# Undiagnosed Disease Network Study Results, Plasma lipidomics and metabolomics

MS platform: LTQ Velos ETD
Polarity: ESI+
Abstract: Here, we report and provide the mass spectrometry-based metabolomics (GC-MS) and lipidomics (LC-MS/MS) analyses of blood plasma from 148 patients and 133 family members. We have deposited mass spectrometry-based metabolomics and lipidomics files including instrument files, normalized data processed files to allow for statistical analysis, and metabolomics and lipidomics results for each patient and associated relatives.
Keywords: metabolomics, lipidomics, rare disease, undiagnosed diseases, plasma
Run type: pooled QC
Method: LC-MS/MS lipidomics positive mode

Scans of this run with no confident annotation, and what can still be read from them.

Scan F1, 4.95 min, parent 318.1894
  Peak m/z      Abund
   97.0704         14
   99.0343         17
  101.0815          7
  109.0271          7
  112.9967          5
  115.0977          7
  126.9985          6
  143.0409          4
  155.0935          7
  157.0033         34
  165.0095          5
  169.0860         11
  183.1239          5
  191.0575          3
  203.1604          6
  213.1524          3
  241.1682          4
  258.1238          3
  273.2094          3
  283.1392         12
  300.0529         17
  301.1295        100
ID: The ion is C15H28NO6+. This scan alone may not settle the call. Much of the strong signal is not assigned to this ion.

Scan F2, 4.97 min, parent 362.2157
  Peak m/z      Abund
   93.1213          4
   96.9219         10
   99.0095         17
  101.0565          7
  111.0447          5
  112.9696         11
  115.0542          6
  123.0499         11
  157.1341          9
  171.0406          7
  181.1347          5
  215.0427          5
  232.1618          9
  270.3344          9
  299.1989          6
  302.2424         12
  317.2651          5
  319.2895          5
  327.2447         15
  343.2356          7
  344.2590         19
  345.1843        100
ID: The ion is C17H32NO7+. This scan alone may not settle the call.

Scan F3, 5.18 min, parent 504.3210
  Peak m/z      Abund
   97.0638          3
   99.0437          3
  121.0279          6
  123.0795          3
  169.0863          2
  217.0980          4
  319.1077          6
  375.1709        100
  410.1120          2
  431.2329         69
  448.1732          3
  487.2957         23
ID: Tentative composition C29H47NO4P+. (p = 0.59).
Structure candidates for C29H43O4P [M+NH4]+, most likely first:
0.47 CC(C)(C)c1cc2c(c(C(C)(C)C)c1)OP(=O)(O)Oc1c(cc(C(C)(C)C)cc1C(C)(C)C)C2
0.53 not listed
Peaks:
319.1077 C17H20O4P+
375.1709 C21H28O4P+
431.2329 C25H36O4P+
487.2957 C29H44O4P+

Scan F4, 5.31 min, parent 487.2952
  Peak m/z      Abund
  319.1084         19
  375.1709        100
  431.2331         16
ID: Tentatively CC(C)(C)c1cc2c(c(C(C)(C)C)c1)OP(=O)(O)Oc1c(cc(C(C)(C)C)cc1C(C)(C)C)C2 (C29H43O4P, [M+H]+). Likely class: Organic phosphoric acids and derivatives. (p = 0.54).
Structure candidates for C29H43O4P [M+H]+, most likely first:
0.54 CC(C)(C)c1cc2c(c(C(C)(C)C)c1)OP(=O)(O)Oc1c(cc(C(C)(C)C)cc1C(C)(C)C)C2
0.04 CC(C)(C)c1ccc2c(C(C)(C)C)c1Cc1c(C(C)(C)C)ccc(c1C(C)(C)C)OP(=O)(O)O2
0.04 COP1(=O)Oc2c(cc(C(C)(C)C)cc2C(C)(C)C)-c2cc(C(C)(C)C)cc(C(C)(C)C)c2O1
0.04 CC(C)(C)c1cc2c(c(C(C)(C)C)c1)Cc1c(cc(C(C)(C)C)cc1C(C)(C)C)OP(=O)(O)O2
0.34 not listed
Peaks:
319.1084 C17H20O4P+
375.1709 C21H28O4P+
431.2331 C25H36O4P+

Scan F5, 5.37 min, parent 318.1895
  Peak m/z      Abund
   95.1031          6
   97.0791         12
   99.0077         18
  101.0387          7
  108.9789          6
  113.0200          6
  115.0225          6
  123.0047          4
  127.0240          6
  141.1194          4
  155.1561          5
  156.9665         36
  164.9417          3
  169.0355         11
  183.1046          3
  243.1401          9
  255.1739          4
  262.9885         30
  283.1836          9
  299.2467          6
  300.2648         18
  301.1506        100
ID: Tentative composition C15H28NO6+.

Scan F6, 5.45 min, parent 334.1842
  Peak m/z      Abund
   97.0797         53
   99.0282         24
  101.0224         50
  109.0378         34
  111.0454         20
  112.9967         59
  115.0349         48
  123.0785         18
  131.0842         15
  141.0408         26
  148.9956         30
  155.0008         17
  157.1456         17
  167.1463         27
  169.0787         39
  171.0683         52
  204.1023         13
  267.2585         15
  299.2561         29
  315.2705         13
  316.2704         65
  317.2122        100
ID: The ion is C15H28NO7+. This scan alone may not settle the call. Much of the strong signal is not assigned to this ion.

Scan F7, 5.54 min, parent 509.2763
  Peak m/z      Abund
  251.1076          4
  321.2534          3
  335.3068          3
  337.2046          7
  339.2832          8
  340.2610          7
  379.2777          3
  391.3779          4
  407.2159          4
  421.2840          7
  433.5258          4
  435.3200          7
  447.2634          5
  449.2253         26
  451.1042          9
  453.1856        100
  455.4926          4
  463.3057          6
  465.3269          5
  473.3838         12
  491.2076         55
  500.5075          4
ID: Tentative composition C29H43NaO4P+. This ion alone may not settle the call.

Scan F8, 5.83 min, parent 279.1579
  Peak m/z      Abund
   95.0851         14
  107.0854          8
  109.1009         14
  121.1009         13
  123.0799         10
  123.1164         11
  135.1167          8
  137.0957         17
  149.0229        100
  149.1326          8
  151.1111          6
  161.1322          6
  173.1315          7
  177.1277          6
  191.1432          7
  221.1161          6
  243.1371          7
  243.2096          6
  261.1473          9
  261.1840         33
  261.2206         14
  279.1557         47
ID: C16H23O4+; most likely C16H22O4 as [M+H]+. No structure assigned. Likely class: Benzene and substituted derivatives. (p = 1.00).
Structure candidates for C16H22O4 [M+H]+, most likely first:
0.18 Dibutyl phthalate, CCCCOC(=O)c1ccccc1C(=O)OCCCC
0.04 Octyl hydrogen phthalate, CCCCCCCCOC(=O)c1ccccc1C(=O)O
0.78 not listed
Peaks:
95.0851 C7H11+
107.0854 C8H11+
109.1009 C8H13+
121.1009 C9H13+
123.0799 C8H11O+
123.1164 C9H15+
135.1167 C10H15+
137.0957 C9H13O+
149.0229 C8H5O3+
149.1326 C11H17+
151.1111 C10H15O+
161.1322 C12H17+
173.1315 C13H17+
177.1277 C12H17O+
191.1432 C13H19O+
221.1161 C13H17O3+
243.1371 C16H19O2+
261.1473 C16H21O3+
279.1557 C16H23O4+ (precursor)

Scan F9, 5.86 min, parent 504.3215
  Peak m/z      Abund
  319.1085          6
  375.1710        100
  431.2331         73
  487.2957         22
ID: Tentative composition C29H47NO4P+. (p = 0.59).
Structure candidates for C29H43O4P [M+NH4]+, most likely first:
0.47 CC(C)(C)c1cc2c(c(C(C)(C)C)c1)OP(=O)(O)Oc1c(cc(C(C)(C)C)cc1C(C)(C)C)C2
0.53 not listed
Peaks:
319.1085 C17H20O4P+
375.1710 C21H28O4P+
431.2331 C25H36O4P+
487.2957 C29H44O4P+

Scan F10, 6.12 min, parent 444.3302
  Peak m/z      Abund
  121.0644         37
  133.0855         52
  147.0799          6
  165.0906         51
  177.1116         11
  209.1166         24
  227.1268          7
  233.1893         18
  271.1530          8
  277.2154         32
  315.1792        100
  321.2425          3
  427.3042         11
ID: [M+NH4]+ of C24H42O6, probably CC(C)(C)CC(C)(C)c1ccc(OCCOCCOCCOCCOCCO)cc1. Likely class: Benzene and substituted derivatives. (p = 0.71).
Structure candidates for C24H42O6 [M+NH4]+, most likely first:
0.71 CC(C)(C)CC(C)(C)c1ccc(OCCOCCOCCOCCOCCO)cc1
0.04 CCCCCC(C)(C)c1ccc(OCCOCCOCCOCCOCCO)cc1
0.25 not listed
Peaks:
121.0644 C8H9O+
147.0799 C10H11O+
165.0906 C10H13O2+
209.1166 C12H17O3+
227.1268 C12H19O4+
233.1893 C16H25O+ (*CCOc1ccc(C(C)(C)CC(C)(C)C)cc1)
271.1530 C14H23O5+
315.1792 C16H27O6+ (*c1ccc(OCCOCCOCCOCCOCCO)cc1)
427.3042 C24H43O6+

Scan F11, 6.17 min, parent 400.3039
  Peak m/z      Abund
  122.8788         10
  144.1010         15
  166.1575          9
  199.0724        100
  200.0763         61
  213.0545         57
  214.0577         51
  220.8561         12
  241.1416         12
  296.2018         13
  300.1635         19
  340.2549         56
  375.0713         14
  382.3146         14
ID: Tentative composition C22H42NO5+. This scan alone may not settle the call.

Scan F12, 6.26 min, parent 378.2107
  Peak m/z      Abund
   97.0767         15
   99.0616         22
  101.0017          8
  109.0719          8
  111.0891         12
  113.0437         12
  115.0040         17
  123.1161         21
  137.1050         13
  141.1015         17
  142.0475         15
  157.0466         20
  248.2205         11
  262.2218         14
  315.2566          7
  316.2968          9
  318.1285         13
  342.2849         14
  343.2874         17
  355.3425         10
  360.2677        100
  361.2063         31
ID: Fragments with one fitting formula: 141.1015 C7H13N2O+, 123.1161 C9H15+.

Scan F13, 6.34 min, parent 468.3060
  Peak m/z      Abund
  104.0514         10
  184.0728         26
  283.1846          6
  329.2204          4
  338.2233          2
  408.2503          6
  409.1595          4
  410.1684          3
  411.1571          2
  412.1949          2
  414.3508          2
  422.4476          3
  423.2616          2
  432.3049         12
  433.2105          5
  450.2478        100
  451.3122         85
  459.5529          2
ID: Tentative composition C22H47NO7P+. Much of the strong signal is not assigned to this ion.

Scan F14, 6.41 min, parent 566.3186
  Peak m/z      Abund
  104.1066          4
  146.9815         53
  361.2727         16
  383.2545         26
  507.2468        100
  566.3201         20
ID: Probably LPC 20:4, C28H50NO7P, as [M+Na]+. (p = 0.85).
Peaks:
146.9815 C2H5NaO4P+
361.2727 C23H37O3+
507.2468 C25H41NaO7P+
566.3201 C28H50NNaO7P+ (precursor)

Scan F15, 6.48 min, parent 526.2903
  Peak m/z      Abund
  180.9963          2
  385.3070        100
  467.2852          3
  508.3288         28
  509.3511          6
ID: The ion is C27H45NO7P+. This scan alone may not settle the call.

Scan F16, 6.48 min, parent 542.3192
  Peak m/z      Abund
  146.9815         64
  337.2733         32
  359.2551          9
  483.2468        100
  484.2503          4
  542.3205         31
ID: C26H50NNaO7P+; most likely C26H50NO7P as [M+Na]+. No structure assigned. Likely class: Glycerophospholipids. (p = 0.98).
Peaks:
146.9815 C2H5NaO4P+
337.2733 C21H37O3+
359.2551 C21H36NaO3+
483.2468 C23H41NaO7P+
542.3205 C26H50NNaO7P+ (precursor)

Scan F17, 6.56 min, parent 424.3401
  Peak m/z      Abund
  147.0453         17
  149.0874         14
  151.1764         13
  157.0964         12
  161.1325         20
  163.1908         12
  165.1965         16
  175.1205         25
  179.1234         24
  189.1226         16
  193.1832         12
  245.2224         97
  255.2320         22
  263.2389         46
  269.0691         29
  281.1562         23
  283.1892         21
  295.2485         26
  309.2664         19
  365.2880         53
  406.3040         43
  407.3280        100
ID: Tentative composition C25H46NO4+.

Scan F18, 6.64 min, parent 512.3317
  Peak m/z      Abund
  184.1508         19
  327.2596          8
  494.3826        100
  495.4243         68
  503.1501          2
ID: The ion is C24H51NO8P+. This scan alone may not settle the call. Much of the strong signal is not assigned to this ion.

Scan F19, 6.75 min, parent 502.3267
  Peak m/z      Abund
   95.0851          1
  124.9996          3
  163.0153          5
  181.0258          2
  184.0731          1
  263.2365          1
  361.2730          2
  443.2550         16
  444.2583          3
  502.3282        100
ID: Tentative composition C26H49NO6P+. (p = 0.88).
Peaks:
124.9996 C2H6O4P+
163.0153 C5H8O4P+
181.0258 C5H10O5P+
184.0731 C5H15NO4P+
361.2730 C23H37O3+
443.2550 C23H40O6P+
502.3282 C26H49NO6P+ (precursor)

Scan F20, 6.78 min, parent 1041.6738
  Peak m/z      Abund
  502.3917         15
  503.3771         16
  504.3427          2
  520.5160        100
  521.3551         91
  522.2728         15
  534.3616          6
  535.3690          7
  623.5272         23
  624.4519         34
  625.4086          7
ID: Tentative composition C52H101N2O14P2+. The selected precursor is its M+2 isotope peak.

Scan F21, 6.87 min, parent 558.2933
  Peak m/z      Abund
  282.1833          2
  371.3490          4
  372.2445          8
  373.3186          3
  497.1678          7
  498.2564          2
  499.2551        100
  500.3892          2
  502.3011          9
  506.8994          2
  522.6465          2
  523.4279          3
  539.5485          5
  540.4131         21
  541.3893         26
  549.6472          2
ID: Tentative composition C26H50KNO7P+. This ion alone may not settle the call.

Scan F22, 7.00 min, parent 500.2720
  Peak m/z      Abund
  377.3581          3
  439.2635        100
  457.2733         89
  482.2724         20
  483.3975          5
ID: The ion is C23H44NNaO7P+. This scan alone may not settle the call.
